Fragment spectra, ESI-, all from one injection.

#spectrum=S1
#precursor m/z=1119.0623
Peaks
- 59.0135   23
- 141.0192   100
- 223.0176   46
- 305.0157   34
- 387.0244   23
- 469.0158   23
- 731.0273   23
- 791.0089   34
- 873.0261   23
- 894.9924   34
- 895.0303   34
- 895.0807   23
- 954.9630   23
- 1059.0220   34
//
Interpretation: Fragments with one fitting formula: 59.0135 C2H3O2-. Eluted at 5.4 min.

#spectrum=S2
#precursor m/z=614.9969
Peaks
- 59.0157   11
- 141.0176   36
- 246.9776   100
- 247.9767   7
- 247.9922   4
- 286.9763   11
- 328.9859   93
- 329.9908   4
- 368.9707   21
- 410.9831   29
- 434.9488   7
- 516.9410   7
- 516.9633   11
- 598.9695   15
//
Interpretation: Likely inorganic or metal-containing ion. Estimated probability 0.65. Eluted at 5.4 min.

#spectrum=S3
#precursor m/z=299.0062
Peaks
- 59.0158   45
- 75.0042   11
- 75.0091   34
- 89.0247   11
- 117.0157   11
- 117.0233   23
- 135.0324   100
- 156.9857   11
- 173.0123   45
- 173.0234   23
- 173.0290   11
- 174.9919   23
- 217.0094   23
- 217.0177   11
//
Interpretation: Fragments with one fitting formula: 89.0247 C3H5O3-, 75.0091 C2H3O3-. Eluted at 5.4 min.

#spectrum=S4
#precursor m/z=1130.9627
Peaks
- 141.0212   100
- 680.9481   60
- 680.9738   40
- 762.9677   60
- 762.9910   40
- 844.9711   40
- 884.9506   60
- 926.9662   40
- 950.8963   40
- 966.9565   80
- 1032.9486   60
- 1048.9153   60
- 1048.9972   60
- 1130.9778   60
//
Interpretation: Neutral losses: C6H12O6 to 950.8963. Eluted at 5.5 min.

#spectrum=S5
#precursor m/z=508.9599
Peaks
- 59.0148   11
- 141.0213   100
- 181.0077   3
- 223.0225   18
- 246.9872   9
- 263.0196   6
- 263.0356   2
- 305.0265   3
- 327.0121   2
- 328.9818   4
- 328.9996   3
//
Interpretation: Reads as salt cluster ion (C8H14N2O15Na4K-). Estimated probability 0.50. Eluted at 5.5 min.

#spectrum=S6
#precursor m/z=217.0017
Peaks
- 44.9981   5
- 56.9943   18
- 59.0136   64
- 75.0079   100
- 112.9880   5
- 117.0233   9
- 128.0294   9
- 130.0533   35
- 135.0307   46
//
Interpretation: Fragments with one fitting formula: 75.0079 C2H3O3-, 59.0136 C2H3O2-. Eluted at 5.5 min.

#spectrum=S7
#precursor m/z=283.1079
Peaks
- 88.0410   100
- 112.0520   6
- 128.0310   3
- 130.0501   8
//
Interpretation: Tentative formulas, best first: C16H15N2O3- 0.65. Top candidate: [M-H]- of C16H16N2O3. If C16H15N2O3-: fragments: 130.0501 C5H8NO3-, 88.0410 C3H6NO2-. Eluted at 5.6 min.

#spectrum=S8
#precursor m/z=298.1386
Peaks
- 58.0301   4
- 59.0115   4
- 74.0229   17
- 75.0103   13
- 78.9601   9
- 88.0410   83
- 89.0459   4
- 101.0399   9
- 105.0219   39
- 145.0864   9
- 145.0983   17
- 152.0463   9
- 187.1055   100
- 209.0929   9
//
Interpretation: Fragments with one fitting formula: 101.0399 C8H5-, 88.0410 C3H6NO2-. Eluted at 5.6 min.

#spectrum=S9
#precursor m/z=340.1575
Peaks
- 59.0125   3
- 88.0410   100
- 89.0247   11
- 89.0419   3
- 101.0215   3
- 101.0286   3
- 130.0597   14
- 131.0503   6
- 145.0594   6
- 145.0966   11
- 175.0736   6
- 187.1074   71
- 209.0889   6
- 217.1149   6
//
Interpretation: Fragments with one fitting formula: 89.0247 C3H5O3-, 88.0410 C3H6NO2-. Eluted at 5.6 min.

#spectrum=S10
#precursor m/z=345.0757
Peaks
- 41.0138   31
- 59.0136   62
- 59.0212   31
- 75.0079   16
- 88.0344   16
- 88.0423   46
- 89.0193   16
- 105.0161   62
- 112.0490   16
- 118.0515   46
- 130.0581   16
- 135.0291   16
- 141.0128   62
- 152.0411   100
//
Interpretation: Fragments with one fitting formula: 118.0515 C4H8NO3-, 75.0079 C2H3O3-, 59.0136 C2H3O2-. Eluted at 5.6 min.

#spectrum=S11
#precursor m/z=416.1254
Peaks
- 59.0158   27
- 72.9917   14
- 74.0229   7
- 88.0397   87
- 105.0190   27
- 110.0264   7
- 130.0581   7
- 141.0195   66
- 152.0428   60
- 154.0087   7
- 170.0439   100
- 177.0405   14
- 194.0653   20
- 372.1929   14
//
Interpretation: Fragments with one fitting formula: 105.0190 C3H5O4-, 88.0397 C3H6NO2-. Eluted at 5.6 min.

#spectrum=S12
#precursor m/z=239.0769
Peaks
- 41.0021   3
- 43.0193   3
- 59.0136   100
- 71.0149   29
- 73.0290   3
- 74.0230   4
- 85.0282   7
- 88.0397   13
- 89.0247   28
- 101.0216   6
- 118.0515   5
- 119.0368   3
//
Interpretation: Tentative formulas, best first: C8H15O8- 0.87; C9H11N4O4- 0.12. If C8H15O8-: main product ions: 89.0247 C3H5O3-, 85.0282 C4H5O2-, 59.0136 C2H3O2-. Neutral losses: C6H12O6 to 59.0136. Eluted at 5.7 min.

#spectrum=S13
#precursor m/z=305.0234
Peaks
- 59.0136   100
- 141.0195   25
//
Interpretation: Reads as salt cluster ion (C8H12O8Na3-). Estimated probability 0.96. Eluted at 5.7 min.

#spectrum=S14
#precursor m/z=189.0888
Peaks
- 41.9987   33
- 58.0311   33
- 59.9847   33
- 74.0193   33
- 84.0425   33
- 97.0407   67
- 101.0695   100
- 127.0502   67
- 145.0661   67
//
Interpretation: The ion is C7H13N2O4-. This scan alone may not settle the call. Eluted at 5.7 min.

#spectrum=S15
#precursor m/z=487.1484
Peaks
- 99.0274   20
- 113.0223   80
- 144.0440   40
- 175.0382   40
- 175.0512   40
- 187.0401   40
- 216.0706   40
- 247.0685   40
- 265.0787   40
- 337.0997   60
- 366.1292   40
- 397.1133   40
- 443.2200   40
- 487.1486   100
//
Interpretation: Best ion formula, uncertain: C21H27O13-. This scan alone may not settle the call. Eluted at 5.7 min.

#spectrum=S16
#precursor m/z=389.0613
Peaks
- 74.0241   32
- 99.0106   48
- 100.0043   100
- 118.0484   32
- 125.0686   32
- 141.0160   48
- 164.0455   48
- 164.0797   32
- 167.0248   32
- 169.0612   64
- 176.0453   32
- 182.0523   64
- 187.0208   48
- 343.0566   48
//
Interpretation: Neutral losses: CH2O2 to 343.0566. Fragments with one fitting formula: 169.0612 C7H9N2O3-, 100.0043 C3H2NO3-, 74.0241 C2H4NO2-. Possible markers: 74.0241 (glycinate). Eluted at 5.7 min.

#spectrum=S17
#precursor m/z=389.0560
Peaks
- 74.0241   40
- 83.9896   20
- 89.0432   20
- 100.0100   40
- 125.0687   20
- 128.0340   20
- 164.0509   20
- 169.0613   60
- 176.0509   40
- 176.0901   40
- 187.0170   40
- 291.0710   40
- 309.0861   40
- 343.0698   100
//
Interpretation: Tentative formulas, best first: C16H13N4O6S- 0.09. Fragments with one fitting formula: 169.0613 C7H9N2O3-, 74.0241 C2H4NO2-. Possible markers: 74.0241 (glycinate). Eluted at 5.7 min.

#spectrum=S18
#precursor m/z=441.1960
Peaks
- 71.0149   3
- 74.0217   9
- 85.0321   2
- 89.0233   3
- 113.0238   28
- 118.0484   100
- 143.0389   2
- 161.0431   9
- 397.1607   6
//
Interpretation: Tentative formulas, best first: C23H29N4O3S- 0.27. Fragments with one fitting formula: 113.0238 C5H5O3-. Possible markers: 113.0238 (hexuronic acid or hexose fragment). Eluted at 5.7 min.

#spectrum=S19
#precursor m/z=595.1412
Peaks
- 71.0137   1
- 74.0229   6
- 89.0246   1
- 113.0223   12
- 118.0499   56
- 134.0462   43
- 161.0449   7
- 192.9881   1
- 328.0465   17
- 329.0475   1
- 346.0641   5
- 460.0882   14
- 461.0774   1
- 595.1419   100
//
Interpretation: Best ion formula, uncertain: C20H24N10O10P-. Estimated probability 0.79. Eluted at 5.7 min.
Annotated peaks: 118.0499: C4H8NO3-; 595.1419: C20H24N10O10P- (precursor)

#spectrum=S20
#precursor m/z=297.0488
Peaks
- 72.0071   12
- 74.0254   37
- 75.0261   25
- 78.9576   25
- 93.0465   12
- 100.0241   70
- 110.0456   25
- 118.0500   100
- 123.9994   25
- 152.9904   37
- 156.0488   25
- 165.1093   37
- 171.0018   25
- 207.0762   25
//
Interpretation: Fragments with one fitting formula: 118.0500 C4H8NO3-, 74.0254 C2H4NO2-. Possible markers: 74.0254 (glycinate). Eluted at 5.8 min.

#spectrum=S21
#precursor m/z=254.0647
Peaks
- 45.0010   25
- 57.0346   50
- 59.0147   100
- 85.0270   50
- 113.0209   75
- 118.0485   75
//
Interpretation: Fragments with one fitting formula: 59.0147 C2H3O2-, 57.0346 C3H5O-. Eluted at 5.8 min.

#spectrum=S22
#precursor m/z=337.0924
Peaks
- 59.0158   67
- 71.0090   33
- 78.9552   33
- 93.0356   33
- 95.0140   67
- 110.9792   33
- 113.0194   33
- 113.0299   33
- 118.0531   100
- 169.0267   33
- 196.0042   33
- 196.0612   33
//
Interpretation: The ion is C16H17O8-. Much of the strong signal is not assigned to this ion. The spectrum may be mixed. Eluted at 5.8 min.

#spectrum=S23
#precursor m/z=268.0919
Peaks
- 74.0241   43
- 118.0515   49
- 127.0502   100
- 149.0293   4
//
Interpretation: Tentative formulas, best first: C11H14N3O5- 0.10. Fragments with one fitting formula: 118.0515 C4H8NO3-, 74.0241 C2H4NO2-. Possible markers: 74.0241 (glycinate). Eluted at 5.8 min.

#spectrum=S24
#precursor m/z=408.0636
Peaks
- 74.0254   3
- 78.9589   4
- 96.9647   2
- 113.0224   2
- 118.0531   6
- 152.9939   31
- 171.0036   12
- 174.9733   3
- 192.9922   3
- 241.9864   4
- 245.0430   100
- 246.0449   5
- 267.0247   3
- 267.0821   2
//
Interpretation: Tentative formulas, best first: C14H19ClN3O7S- 0.10. Eluted at 5.8 min.

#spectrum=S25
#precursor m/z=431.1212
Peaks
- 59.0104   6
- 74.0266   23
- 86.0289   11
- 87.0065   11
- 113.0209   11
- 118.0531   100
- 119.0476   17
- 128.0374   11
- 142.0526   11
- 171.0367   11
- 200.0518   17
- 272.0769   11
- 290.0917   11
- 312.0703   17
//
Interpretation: Not annotated. Eluted at 5.9 min.

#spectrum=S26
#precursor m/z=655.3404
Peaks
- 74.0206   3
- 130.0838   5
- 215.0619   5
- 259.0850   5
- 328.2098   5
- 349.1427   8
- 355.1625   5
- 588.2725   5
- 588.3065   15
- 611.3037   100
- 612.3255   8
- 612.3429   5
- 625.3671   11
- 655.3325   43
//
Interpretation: Best ion formula, uncertain: C28H47N8O10-. Another ion of the same compound would help confirm this. Estimated probability 0.61. The spectrum may be mixed. Eluted at 5.9 min.
Annotated peaks: 611.3037: C27H43N6O10- (CH4N2 lost)

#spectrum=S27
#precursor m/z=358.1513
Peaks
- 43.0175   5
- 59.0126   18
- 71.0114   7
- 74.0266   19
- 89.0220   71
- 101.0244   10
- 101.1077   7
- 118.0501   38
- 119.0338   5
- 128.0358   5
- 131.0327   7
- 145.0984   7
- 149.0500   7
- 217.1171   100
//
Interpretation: Tentative formulas, best first: C17H20N5O4- 0.30. Fragments with one fitting formula: 118.0501 C4H8NO3-, 101.1077 C5H13N2-, 101.0244 C4H5O3-. Eluted at 5.9 min.

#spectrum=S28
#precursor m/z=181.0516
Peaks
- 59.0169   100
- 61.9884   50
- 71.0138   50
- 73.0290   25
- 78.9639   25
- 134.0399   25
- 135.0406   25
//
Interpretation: Fragments with one fitting formula: 73.0290 C3H5O2-, 71.0138 C3H3O2-. Eluted at 5.9 min.

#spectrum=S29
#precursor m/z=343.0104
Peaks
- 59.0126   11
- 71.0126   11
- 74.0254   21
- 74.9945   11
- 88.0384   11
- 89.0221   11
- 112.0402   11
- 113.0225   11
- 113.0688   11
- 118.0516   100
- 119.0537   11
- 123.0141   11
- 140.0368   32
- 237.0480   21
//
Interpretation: Fragments with one fitting formula: 118.0516 C4H8NO3-, 112.0402 C5H6NO2-, 74.0254 C2H4NO2-, 71.0126 C3H3O2-. Possible markers: 74.0254 (glycinate). The spectrum may be mixed. Eluted at 5.9 min.

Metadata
Species: Homo sapiens
Mass spectrometer: ABI Sciex 6600 TripleTOF
Genotype: circLARP2 knockout
Material: Cultured cells
Strain: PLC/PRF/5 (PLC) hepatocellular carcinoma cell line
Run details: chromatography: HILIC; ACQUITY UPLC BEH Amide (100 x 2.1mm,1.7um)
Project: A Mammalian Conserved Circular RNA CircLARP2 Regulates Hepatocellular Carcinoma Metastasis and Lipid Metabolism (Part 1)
